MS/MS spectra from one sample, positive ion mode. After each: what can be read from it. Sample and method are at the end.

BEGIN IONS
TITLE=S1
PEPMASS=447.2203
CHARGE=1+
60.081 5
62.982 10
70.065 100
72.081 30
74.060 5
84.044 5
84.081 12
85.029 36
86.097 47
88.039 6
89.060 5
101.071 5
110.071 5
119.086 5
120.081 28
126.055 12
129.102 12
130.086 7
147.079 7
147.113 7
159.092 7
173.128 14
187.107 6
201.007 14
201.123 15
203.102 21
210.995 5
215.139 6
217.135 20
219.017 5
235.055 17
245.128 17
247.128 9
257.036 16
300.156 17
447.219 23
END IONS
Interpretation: Tentative composition C20H32N4NaO6+. This ion alone may not settle the call. Confidence 0.68. RT 66 s.
Peak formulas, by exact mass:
- 60.081 C3H10N+
- 70.065 C4H8N+
- 72.081 C4H10N+
- 74.060 C3H8NO+
- 84.044 C4H6NO+
- 84.081 C5H10N+
- 85.029 C4H5O2+
- 86.097 C5H12N+
- 88.039 C3H6NO2+
- 89.060 C4H9O2+
- 101.071 C4H9N2O+
- 110.071 C5H8N3+
- 119.086 C9H11+
- 120.081 C8H10N+
- 126.055 C6H8NO2+
- 129.102 C6H13N2O+
- 130.086 C6H12NO2+
- 147.113 C6H15N2O2+
- 159.092 C10H11N2+
- 173.128 C8H17N2O2+
- 187.107 C8H15N2O3+
- 201.123 C9H17N2O3+
- 203.102 C8H15N2O4+
- 210.995 C5H4N2NaO6+
- 215.139 C10H19N2O3+
- 245.128 C14H17N2O2+
- 247.128 C10H19N2O5+
- 300.156 C13H22N3O5+
- 447.219 C20H32N4NaO6+ (precursor)

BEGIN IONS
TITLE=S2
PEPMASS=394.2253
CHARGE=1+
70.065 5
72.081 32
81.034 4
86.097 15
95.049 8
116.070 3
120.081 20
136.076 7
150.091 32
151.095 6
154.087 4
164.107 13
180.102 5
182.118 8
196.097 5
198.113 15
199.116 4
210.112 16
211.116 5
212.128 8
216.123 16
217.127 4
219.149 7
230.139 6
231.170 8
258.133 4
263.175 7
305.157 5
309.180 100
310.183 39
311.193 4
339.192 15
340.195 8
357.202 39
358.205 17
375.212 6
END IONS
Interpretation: By mass alone: 164.107 C10H14NO+, 150.091 C9H12NO+, 136.076 C8H10NO+, 120.081 C8H10N+, 95.049 C6H7O+, 86.097 C5H12N+, 72.081 C4H10N+. RT 68 s.

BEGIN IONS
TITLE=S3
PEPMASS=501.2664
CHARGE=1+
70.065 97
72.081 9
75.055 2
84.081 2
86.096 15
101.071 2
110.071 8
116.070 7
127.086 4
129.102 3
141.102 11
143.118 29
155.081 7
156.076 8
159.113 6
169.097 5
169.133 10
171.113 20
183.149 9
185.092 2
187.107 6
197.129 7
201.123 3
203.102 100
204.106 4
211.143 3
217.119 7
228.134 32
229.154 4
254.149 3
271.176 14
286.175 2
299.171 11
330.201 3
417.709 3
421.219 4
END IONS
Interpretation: Candidate ion formulas, none certain: C21H37N6O8+ 0.14. By mass alone: 171.113 C8H15N2O2+, 169.133 C9H17N2O+, 159.113 C7H15N2O2+, 156.076 C6H10N3O2+, 155.081 C7H11N2O2+, 143.118 C7H15N2O+, 141.102 C7H13N2O+, 116.070 C5H10NO2+, 110.071 C5H8N3+, 86.096 C5H12N+, 72.081 C4H10N+, 70.065 C4H8N+. RT 72 s.

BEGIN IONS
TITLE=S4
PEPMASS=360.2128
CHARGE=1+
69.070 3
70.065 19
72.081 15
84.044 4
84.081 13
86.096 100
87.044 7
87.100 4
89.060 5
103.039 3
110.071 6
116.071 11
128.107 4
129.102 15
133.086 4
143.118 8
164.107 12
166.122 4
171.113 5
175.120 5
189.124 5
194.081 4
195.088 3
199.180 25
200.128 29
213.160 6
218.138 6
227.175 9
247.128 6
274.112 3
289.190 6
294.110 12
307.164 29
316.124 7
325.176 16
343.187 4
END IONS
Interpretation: Tentatively Leu-Leu-Asp, CC(C)CC(N)C(=O)NC(CC(C)C)C(=O)NC(CC(=O)O)C(=O)O or a related isomer (C16H29N3O6, [M+H]+). Confidence 0.51. RT 75 s.
Ranked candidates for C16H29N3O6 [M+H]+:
- Leu-Leu-Asp, CC(C)CC(N)C(=O)NC(CC(C)C)C(=O)NC(CC(=O)O)C(=O)O (0.30)
- Leu-Ile-Asp, CCC(C)C(NC(=O)C(N)CC(C)C)C(=O)NC(CC(=O)O)C(=O)O (0.07)
- Ile-Leu-Asp, CCC(C)C(N)C(=O)NC(CC(C)C)C(=O)NC(CC(=O)O)C(=O)O (0.05)
- Ile-Ile-Asp, CCC(C)C(N)C(=O)NC(C(=O)NC(CC(=O)O)C(=O)O)C(C)CC (0.05)
- not listed (0.53)
Peak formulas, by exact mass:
- 70.065 C4H8N+
- 72.081 C4H10N+
- 84.044 C4H6NO+
- 84.081 C5H10N+
- 86.096 C5H12N+
- 87.044 C4H7O2+
- 89.060 C4H9O2+
- 110.071 C5H8N3+
- 116.071 C5H10NO2+
- 129.102 C6H13N2O+
- 143.118 C7H15N2O+
- 164.107 C10H14NO+
- 166.122 C10H16NO+
- 171.113 C8H15N2O2+
- 189.124 C8H17N2O3+
- 199.180 C11H23N2O+
- 200.128 C10H18NO3+
- 213.160 C11H21N2O2+
- 218.138 C10H20NO4+
- 227.175 C12H23N2O2+
- 247.128 C10H19N2O5+
- 307.164 C16H23N2O4+ (2 H2O + NH3 lost)
- 325.176 C16H25N2O5+ (H2O + NH3 lost)

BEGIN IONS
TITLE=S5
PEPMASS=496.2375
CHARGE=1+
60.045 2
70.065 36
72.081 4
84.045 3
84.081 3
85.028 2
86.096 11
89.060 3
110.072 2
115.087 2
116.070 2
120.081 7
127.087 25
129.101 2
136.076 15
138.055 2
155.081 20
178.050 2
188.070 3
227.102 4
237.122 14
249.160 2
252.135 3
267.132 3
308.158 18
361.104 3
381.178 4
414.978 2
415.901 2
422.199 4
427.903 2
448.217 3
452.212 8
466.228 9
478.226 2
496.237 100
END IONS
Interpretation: Likely formula C22H33N5O8 ([M+H]+, ion C22H34N5O8+). This scan alone may not settle the call. Confidence 0.71. RT 80 s.
Ranked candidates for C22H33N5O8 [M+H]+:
- NCC(=O)N1CCCC1C(=O)N1CCCC1C(=O)NC(CCC(=O)O)C(=O)N1CCCC1C(=O)O (in silico) (0.13)
- not listed (0.87)
Peak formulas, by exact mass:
- 60.045 C2H6NO+
- 70.065 C4H8N+
- 72.081 C4H10N+
- 84.045 C4H6NO+
- 84.081 C5H10N+
- 85.028 C4H5O2+
- 86.096 C5H12N+
- 89.060 C4H9O2+
- 110.072 C5H8N3+
- 115.087 C5H11N2O+
- 116.070 C5H10NO2+
- 120.081 C8H10N+
- 127.087 C6H11N2O+
- 129.101 C6H13N2O+
- 136.076 C8H10NO+
- 138.055 C7H8NO2+
- 155.081 C7H11N2O2+
- 178.050 C9H8NO3+
- 188.070 C11H10NO2+
- 227.102 C10H15N2O4+
- 249.160 C14H21N2O2+
- 252.135 C12H18N3O3+
- 381.178 C17H25N4O6+
- 448.217 C21H30N5O6+ (CH4O2 lost)
- 452.212 C20H30N5O7+ (C2H4O lost)
- 466.228 C21H32N5O7+ (CH2O lost)
- 496.237 C22H34N5O8+ (precursor)

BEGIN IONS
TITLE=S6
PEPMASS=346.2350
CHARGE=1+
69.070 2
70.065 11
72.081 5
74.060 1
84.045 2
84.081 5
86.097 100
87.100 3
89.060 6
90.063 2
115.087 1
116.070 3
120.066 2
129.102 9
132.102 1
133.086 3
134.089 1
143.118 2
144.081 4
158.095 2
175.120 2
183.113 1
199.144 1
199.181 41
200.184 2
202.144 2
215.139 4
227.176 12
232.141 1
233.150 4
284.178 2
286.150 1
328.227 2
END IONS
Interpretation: Tentatively Leu-Leu-Thr, CC(C)CC(N)C(=O)NC(CC(C)C)C(=O)NC(C(=O)O)C(C)O or a related isomer (C16H31N3O5, [M+H]+). Class: Polypeptides. Confidence 0.50. RT 91 s.
Peak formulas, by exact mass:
- 70.065 C4H8N+
- 72.081 C4H10N+
- 84.081 C5H10N+
- 86.097 C5H12N+
- 89.060 C4H9O2+
- 129.102 C6H13N2O+
- 199.181 C11H23N2O+
- 215.139 C10H19N2O3+
- 227.176 C12H23N2O2+

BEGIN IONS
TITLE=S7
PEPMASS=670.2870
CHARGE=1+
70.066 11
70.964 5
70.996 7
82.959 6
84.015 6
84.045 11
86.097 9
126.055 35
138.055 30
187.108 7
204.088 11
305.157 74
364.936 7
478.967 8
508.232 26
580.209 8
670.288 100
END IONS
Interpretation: By mass alone: 138.055 C7H8NO2+, 126.055 C6H8NO2+, 86.097 C5H12N+, 84.045 C4H6NO+, 70.066 C4H8N+. RT 93 s.

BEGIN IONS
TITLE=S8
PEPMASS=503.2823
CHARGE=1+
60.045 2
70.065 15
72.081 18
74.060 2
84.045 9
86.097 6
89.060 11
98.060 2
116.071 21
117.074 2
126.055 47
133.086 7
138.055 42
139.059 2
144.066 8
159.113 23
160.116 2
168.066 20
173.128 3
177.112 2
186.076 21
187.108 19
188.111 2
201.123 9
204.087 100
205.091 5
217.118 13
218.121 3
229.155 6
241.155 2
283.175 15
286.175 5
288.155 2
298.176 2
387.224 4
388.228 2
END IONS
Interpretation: Likely formula C20H39NO12 ([M+NH4]+, ion C20H43N2O12+). Class: Organooxygen compounds. Confidence 0.86. RT 96 s.
Ranked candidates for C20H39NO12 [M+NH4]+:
- CC(=O)NC1C(OCCOCCOCCOCCOCCOCCO)OC(CO)C(O)C1O (in silico) (0.16)
- not listed (0.84)
Peak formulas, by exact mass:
- 70.065 C4H8N+
- 72.081 C4H10N+
- 84.045 C4H6NO+
- 86.097 C5H12N+
- 89.060 C4H9O2+
- 116.071 C5H10NO2+
- 126.055 C6H8NO2+
- 138.055 C7H8NO2+
- 144.066 C6H10NO3+
- 159.113 C7H15N2O2+
- 168.066 C8H10NO3+
- 186.076 C8H12NO4+
- 187.108 C8H15N2O3+
- 201.123 C9H17N2O3+
- 204.087 C8H14NO5+
- 217.118 C9H17N2O4+
- 229.155 C11H21N2O3+
- 283.175 C12H27O7+

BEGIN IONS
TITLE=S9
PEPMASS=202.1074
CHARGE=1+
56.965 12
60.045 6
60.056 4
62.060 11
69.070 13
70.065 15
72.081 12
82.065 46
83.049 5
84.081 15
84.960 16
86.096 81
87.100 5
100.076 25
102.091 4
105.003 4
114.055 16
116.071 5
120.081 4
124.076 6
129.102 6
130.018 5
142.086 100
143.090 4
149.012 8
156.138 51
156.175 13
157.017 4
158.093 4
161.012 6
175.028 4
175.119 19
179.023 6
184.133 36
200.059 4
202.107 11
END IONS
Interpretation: Likely formula C9H15NO4 ([M+H]+, ion C9H16NO4+). Confidence 0.79. RT 98 s.
Peak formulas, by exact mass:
- 60.045 C2H6NO+
- 62.060 C2H8NO+
- 69.070 C5H9+
- 70.065 C4H8N+
- 72.081 C4H10N+
- 82.065 C5H8N+
- 83.049 C5H7O+
- 84.081 C5H10N+
- 86.096 C5H12N+
- 100.076 C5H10NO+
- 102.091 C5H12NO+
- 114.055 C5H8NO2+ (C4H8O2 lost)
- 116.071 C5H10NO2+ (C4H6O2 lost)
- 120.081 C8H10N+ (CH6O4 lost)
- 124.076 C7H10NO+ (C2H6O3 lost)
- 142.086 C7H12NO2+ (C2H4O2 lost)
- 202.107 C9H16NO4+ (precursor)

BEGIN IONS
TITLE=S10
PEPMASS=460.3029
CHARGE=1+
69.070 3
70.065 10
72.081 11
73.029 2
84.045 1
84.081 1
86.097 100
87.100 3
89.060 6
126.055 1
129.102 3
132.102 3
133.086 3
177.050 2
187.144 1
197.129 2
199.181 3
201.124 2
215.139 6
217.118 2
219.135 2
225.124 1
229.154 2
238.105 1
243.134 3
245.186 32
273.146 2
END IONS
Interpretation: By mass alone: 89.060 C4H9O2+, 86.097 C5H12N+, 72.081 C4H10N+, 70.065 C4H8N+. RT 98 s.

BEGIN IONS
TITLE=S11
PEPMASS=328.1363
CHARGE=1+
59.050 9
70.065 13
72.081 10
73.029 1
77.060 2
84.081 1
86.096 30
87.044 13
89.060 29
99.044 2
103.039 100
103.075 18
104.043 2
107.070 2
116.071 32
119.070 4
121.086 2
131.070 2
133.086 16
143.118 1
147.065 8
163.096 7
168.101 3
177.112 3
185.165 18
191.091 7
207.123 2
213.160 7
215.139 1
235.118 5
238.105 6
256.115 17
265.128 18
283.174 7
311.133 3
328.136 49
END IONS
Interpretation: Tentative composition C13H23NNaO7+. This ion alone may not settle the call. Confidence 0.63. RT 100 s.
Peak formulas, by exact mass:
- 59.050 C3H7O+
- 70.065 C4H8N+
- 72.081 C4H10N+
- 86.096 C5H12N+
- 87.044 C4H7O2+
- 89.060 C4H9O2+
- 103.039 C4H7O3+
- 103.075 C5H11O2+
- 116.071 C5H10NO2+
- 119.070 C5H11O3+
- 147.065 C6H11O4+
- 163.096 C7H15O4+
- 191.091 C8H15O5+
- 235.118 C10H19O6+ (C3H4NNaO lost)
- 238.105 C10H17NNaO4+ (C3H6O3 lost)
- 256.115 C10H19NNaO5+ (C3H4O2 lost)
- 265.128 C11H21O7+ (C2H2NNa lost)
- 328.136 C13H23NNaO7+ (precursor)

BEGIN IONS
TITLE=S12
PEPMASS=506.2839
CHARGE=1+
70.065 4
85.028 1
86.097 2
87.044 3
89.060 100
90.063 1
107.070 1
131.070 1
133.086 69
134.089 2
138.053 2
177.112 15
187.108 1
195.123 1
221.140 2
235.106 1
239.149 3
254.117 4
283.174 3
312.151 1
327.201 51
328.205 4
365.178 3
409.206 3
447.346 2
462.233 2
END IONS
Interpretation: By mass alone: 89.060 C4H9O2+. RT 103 s.

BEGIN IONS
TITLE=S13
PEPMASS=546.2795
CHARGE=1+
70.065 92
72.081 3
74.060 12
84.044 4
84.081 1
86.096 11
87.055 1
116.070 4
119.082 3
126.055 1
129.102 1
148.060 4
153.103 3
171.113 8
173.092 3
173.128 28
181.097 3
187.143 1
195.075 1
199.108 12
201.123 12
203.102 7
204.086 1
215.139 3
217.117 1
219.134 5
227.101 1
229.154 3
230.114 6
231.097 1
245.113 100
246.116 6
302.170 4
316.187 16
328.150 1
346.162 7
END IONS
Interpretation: By mass alone: 173.128 C8H17N2O2+, 171.113 C8H15N2O2+, 86.096 C5H12N+, 74.060 C3H8NO+, 70.065 C4H8N+. RT 107 s.

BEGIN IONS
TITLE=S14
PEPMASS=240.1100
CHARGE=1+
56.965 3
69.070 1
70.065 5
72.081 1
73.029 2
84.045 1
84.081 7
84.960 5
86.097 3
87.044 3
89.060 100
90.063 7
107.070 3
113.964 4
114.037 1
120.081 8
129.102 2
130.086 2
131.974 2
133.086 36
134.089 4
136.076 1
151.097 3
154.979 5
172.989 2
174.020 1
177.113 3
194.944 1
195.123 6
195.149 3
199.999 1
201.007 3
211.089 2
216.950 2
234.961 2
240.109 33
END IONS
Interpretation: By mass alone: 120.081 C8H10N+, 89.060 C4H9O2+, 84.081 C5H10N+. RT 108 s.

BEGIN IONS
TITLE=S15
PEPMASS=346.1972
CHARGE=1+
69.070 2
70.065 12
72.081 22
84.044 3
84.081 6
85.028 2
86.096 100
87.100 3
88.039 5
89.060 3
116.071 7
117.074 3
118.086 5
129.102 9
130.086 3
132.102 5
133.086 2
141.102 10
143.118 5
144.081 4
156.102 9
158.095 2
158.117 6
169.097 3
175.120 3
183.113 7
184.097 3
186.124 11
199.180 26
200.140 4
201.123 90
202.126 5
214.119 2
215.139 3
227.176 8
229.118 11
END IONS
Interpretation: Tentatively Asp-Leu-Val, CC(C)CC(NC(=O)C(N)CC(=O)O)C(=O)NC(C(=O)O)C(C)C or a related isomer (C15H27N3O6, [M+H]+). Confidence 0.52. RT 109 s.
Ranked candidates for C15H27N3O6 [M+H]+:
- Asp-Leu-Val, CC(C)CC(NC(=O)C(N)CC(=O)O)C(=O)NC(C(=O)O)C(C)C (0.08)
- Asp-Ile-Val, CCC(C)C(NC(=O)C(N)CC(=O)O)C(=O)NC(C(=O)O)C(C)C (0.07)
- not listed (0.85)
Peak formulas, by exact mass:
- 70.065 C4H8N+
- 72.081 C4H10N+
- 84.081 C5H10N+
- 86.096 C5H12N+
- 88.039 C3H6NO2+
- 116.071 C5H10NO2+
- 118.086 C5H12NO2+
- 129.102 C6H13N2O+
- 132.102 C6H14NO2+
- 141.102 C7H13N2O+
- 143.118 C7H15N2O+
- 156.102 C8H14NO2+
- 158.117 C8H16NO2+
- 183.113 C9H15N2O2+
- 186.124 C8H16N3O2+
- 199.180 C11H23N2O+
- 200.140 C9H18N3O2+
- 201.123 C9H17N2O3+
- 227.176 C12H23N2O2+
- 229.118 C10H17N2O4+

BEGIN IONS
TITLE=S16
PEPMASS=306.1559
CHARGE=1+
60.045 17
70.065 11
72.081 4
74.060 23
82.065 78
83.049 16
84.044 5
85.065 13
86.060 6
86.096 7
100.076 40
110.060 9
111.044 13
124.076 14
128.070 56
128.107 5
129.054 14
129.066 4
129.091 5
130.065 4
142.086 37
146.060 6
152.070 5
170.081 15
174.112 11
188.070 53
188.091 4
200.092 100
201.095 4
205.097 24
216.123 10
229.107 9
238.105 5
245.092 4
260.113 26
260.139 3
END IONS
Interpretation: Likely formula C13H23NO7 ([M+H]+, ion C13H24NO7+). Confidence 0.82. RT 114 s.
Peak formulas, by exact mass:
- 60.045 C2H6NO+
- 70.065 C4H8N+
- 74.060 C3H8NO+
- 82.065 C5H8N+
- 83.049 C5H7O+
- 84.044 C4H6NO+
- 85.065 C5H9O+
- 86.060 C4H8NO+
- 86.096 C5H12N+
- 100.076 C5H10NO+
- 110.060 C6H8NO+
- 111.044 C6H7O2+
- 124.076 C7H10NO+
- 128.070 C6H10NO2+
- 128.107 C7H14NO+
- 129.054 C6H9O3+
- 129.091 C7H13O2+
- 142.086 C7H12NO2+
- 146.060 C9H8NO+
- 152.070 C8H10NO2+
- 170.081 C8H12NO3+
- 174.112 C8H16NO3+
- 188.070 C11H10NO2+
- 188.091 C8H14NO4+
- 200.092 C9H14NO4+
- 216.123 C10H18NO4+ (C3H6O3 lost)
- 229.107 C11H17O5+ (C2H7NO2 lost)
- 260.113 C11H18NO6+ (C2H6O lost)

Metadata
Species: Homo sapiens
MS platform: Q Exactive
Study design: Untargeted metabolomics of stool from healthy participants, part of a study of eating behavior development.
Sample: material: stool; extract: ethanol-water (9:1); method: C18 RP-UHPLC, Q Exactive, positive mode; clinical group: healthy
Study: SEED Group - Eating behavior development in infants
Keywords: Metabolomics
MassIVE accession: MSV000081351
